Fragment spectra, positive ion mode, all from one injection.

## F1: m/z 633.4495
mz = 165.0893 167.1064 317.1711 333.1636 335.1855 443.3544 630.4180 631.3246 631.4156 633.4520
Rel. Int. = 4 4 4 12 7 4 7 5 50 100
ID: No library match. No formula scored well. It comes off at 8.5 min.

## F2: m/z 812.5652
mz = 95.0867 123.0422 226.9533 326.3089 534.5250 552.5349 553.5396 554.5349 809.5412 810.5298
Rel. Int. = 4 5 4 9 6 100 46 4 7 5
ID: Ion C41H83NO12P+, likely [M+H]+ of C41H82NO12P; structure open. (p = 0.83). It comes off at 9.3 min.
Annotated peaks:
  534.5250 C35H68NO2+
  552.5349 C35H70NO3+

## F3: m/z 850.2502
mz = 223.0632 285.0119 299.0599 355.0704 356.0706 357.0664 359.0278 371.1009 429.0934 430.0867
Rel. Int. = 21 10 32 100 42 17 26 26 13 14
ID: Reads as siloxane background ion. (p = 0.95). It comes off at 11.0 min.

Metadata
Species: Homo sapiens
MS platform: maXis
Study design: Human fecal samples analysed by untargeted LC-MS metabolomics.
Preparation in this study: C18 reversed-phase UPLC coupled to Bruker Daltonics maXis Impact QTOF mass spectrometer.
Sample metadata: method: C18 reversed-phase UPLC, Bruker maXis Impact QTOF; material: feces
Study: ONR - Human- QTOF
